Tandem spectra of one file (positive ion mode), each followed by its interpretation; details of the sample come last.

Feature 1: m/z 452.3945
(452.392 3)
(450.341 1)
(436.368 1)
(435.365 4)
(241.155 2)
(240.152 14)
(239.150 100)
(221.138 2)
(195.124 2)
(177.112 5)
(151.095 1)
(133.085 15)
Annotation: Tentatively CCCCCCCCCCCCCCOCCOCCOCCOCCOCCO or a related isomer (C24H50O6, [M+NH4]+). Likely class: Organooxygen compounds. RT 7.8 min.
Chance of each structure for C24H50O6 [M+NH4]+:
- CCCCCCCCCCCCCCOCCOCCOCCOCCOCCO 43%
- CCCCCCCCCCCCC(C)OCCOCCOCCOCCOCCO (in silico) 5%
- not listed 52%

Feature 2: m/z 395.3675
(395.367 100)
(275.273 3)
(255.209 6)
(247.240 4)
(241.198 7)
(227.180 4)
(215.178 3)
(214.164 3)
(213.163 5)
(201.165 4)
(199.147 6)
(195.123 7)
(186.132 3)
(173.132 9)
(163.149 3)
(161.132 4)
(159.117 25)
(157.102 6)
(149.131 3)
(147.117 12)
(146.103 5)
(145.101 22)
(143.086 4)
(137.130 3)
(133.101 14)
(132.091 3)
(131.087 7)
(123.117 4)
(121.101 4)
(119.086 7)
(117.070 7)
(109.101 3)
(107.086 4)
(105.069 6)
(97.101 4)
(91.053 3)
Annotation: Tentative composition C29H47+. Likely class: Steroids and steroid derivatives. RT 7.4 min.
Chance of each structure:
- Ikshusterol, CCC(CCC(C)C1CCC2C3C(O)C=C4CC(O)CCC4(C)C3CCC12C)C(C)C as [M+H-2H2O]+ 19%
- Stigmast-4-ene-3,6-diol, CCC(CCC(C)C1CCC2C3CC(O)C4=CC(O)CCC4(C)C3CCC12C)C(C)C as [M+H-2H2O]+ 4%
- CCC(CCC(C)C1CCC2C3C=CC4=CC=CCC4(C)C3CCC12C)C(C)C as [M+H]+ 4%
- not listed 73%

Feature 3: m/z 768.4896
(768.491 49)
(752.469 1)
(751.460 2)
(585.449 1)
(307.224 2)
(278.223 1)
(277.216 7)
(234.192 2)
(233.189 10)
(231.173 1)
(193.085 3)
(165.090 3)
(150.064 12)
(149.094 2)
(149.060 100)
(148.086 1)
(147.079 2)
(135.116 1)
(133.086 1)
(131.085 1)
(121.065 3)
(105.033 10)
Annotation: C41H70NO12+; most likely C41H66O12 as [M+NH4]+. No structure assigned. Likely class: Benzene and substituted derivatives. RT 7.8 min.
Chance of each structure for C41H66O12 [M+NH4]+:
- CCCCCCCCc1ccc(OCCOCCOCCOCCOCCOCCOCCOCCOCCOCCOC(=O)c2ccccc2)cc1 46%
- CC(C)(C)CC(C)(C)c1ccc(OCCOCCOCCOCCOCCOCCOCCOCCOCCOCCOC(=O)c2ccccc2)cc1 (in silico) 7%
- not listed 47%

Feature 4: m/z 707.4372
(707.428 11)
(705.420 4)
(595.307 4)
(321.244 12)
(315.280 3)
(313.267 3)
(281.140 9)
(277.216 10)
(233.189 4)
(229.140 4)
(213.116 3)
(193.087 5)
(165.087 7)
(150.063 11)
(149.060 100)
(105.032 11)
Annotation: Tentatively CCCCCCCCc1ccc(OCCOCCOCCOCCOCCOCCOCCOCCOCCOC(=O)c2ccccc2)cc1 or a related isomer (C39H62O11, [M+H]+). Likely class: Benzene and substituted derivatives. RT 7.9 min.
Chance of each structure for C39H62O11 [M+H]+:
- CCCCCCCCc1ccc(OCCOCCOCCOCCOCCOCCOCCOCCOCCOC(=O)c2ccccc2)cc1 23%
- CC(C)(C)CC(C)(C)c1ccc(OCCOCCOCCOCCOCCOCCOCCOCCOCCOC(=O)c2ccccc2)cc1 (in silico) 9%
- not listed 68%

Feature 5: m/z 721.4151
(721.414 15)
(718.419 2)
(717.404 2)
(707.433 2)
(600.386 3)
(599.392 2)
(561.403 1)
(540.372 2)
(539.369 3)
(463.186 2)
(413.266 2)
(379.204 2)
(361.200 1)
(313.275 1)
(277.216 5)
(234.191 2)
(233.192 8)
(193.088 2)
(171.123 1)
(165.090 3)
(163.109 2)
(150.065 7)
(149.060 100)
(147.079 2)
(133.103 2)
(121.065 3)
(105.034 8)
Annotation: Tentative composition C37H62NaO12+. This scan alone may not settle the call. RT 7.9 min.

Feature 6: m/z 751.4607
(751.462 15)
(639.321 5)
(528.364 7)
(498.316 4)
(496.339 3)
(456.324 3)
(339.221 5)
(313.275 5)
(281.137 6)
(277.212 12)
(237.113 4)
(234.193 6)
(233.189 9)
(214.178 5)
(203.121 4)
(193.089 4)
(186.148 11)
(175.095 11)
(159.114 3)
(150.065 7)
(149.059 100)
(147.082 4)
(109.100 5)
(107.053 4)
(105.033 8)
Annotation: Tentative composition C41H67O12+. RT 7.8 min.
Chance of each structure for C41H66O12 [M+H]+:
- CCCCCCCCc1ccc(OCCOCCOCCOCCOCCOCCOCCOCCOCCOCCOC(=O)c2ccccc2)cc1 35%
- CCCCCCCCc1ccc(OCCOCCOCCOCCOCCOCCOCCOCCOCCOCCOc2ccc(C=O)cc2)cc1 3%
- not listed 62%

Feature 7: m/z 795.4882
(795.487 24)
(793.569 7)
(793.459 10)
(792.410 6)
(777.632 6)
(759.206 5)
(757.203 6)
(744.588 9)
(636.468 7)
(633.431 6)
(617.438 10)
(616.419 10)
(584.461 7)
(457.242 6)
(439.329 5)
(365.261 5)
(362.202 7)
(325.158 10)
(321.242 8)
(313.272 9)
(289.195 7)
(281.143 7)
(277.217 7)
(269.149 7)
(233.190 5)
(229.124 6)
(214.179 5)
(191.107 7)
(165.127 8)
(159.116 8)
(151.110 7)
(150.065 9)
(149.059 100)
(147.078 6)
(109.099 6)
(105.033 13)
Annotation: Tentative composition C43H71O13+. RT 7.7 min.
Chance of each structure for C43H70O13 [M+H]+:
- CCCCCCCCc1ccc(OCCOCCOCCOCCOCCOCCOCCOCCOCCOCCOCCOC(=O)c2ccccc2)cc1 14%
- CCCCCCCCc1ccc(OCCOCCOCCOCCOCCOCCOCCOCCOCCOCCOCCOc2ccc(C=O)cc2)cc1 4%
- not listed 82%

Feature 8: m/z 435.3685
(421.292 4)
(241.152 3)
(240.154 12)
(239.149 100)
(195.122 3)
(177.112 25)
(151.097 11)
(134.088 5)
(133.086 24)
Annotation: Tentatively CCCCCCCCCCCCCCOCCOCCOCCOCCOCCO or a related isomer (C24H50O6, [M+H]+). RT 7.8 min.
Chance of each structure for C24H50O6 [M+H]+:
- CCCCCCCCCCCCCCOCCOCCOCCOCCOCCO 52%
- not listed 48%

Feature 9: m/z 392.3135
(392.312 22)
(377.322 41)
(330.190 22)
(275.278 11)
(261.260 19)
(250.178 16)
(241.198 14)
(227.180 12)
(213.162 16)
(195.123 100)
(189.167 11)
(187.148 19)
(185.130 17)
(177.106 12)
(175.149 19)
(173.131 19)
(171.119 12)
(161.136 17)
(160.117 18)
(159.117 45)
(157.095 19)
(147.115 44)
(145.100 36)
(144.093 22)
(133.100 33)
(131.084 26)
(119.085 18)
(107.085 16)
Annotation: Tentative composition C22H43NNaO3+. RT 7.4 min.

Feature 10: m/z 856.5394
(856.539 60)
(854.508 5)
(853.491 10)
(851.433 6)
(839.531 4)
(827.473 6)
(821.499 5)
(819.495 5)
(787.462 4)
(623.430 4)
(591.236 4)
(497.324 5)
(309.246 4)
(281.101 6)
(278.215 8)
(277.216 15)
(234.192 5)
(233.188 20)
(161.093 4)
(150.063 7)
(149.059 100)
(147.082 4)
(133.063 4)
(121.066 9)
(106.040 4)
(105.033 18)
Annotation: Tentative composition C45H78NO14+. Another ion of the same compound would help confirm this. RT 7.6 min.

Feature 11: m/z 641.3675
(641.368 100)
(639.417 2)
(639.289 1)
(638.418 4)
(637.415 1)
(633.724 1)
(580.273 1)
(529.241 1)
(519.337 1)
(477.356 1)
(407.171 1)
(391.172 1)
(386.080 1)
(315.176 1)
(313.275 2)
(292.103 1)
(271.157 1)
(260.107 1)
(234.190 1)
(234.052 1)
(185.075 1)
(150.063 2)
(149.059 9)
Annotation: Tentative composition C35H54NaO9+. Another ion of the same compound would help confirm this. RT 8.0 min.

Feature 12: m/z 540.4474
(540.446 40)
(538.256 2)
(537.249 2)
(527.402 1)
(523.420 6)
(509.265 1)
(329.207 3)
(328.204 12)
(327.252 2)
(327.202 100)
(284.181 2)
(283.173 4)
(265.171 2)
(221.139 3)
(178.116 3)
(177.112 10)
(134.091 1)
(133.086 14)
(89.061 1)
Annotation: C28H62NO8+; most likely C28H58O8 as [M+NH4]+. No structure assigned. RT 7.7 min.
Chance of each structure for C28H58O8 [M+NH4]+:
- CCCCCCCCCCCCCCOCCOCCOCCOCCOCCOCCOCCO 10%
- CCCCCCCCCCCCC(C)OCCOCCOCCOCCOCCOCCOCCO (in silico) 4%
- not listed 86%

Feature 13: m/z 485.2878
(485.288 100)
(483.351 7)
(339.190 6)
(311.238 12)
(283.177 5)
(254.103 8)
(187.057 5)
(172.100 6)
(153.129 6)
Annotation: Ion formula C27H42NaO6+; adduct and structure open. Another ion of the same compound would help confirm this. RT 7.6 min.

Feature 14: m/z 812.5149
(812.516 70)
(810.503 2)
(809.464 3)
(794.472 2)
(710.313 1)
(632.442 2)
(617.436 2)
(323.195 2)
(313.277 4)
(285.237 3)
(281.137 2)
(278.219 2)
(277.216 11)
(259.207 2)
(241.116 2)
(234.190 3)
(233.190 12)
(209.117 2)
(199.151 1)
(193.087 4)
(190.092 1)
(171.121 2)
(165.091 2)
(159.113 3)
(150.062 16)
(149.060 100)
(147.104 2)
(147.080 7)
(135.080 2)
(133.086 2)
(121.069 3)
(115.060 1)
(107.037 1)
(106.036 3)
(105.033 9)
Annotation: Tentatively CCCCCCCCc1ccc(OCCOCCOCCOCCOCCOCCOCCOCCOCCOCCOCCOC(=O)c2ccccc2)cc1 (C43H70O13, [M+NH4]+). RT 7.7 min.
Chance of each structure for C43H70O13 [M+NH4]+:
- CCCCCCCCc1ccc(OCCOCCOCCOCCOCCOCCOCCOCCOCCOCCOCCOC(=O)c2ccccc2)cc1 60%
- CC(C)(C)CC(C)(C)c1ccc(OCCOCCOCCOCCOCCOCCOCCOCCOCCOCCOCCOC(=O)c2ccccc2)cc1 (in silico) 3%
- not listed 37%

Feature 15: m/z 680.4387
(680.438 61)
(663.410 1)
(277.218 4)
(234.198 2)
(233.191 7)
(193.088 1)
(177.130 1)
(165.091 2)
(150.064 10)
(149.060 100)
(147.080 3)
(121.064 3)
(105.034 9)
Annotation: Tentatively CCCCCCCCc1ccc(OCCOCCOCCOCCOCCOCCOCCOCCOC(=O)c2ccccc2)cc1 (C37H58O10, [M+NH4]+). RT 7.9 min.
Chance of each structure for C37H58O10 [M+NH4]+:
- CCCCCCCCc1ccc(OCCOCCOCCOCCOCCOCCOCCOCCOC(=O)c2ccccc2)cc1 68%
- not listed 32%

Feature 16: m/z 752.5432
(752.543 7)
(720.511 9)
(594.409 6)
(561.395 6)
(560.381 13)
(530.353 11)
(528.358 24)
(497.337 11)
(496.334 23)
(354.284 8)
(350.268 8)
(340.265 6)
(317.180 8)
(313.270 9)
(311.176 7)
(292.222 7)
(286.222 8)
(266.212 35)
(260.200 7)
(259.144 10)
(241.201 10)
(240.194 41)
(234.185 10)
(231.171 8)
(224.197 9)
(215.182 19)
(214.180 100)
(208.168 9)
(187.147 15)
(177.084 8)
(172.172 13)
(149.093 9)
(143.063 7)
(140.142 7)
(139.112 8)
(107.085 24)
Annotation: Small ions: 140.142 C9H18N+, 107.085 C8H11+. RT 7.6 min.

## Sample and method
Organism: Cyanobacteria
Acquired on: maXis
Study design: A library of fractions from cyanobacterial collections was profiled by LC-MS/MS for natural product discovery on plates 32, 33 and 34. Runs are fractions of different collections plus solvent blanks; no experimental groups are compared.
Title: Cyanobacteria Plate 32 33 34
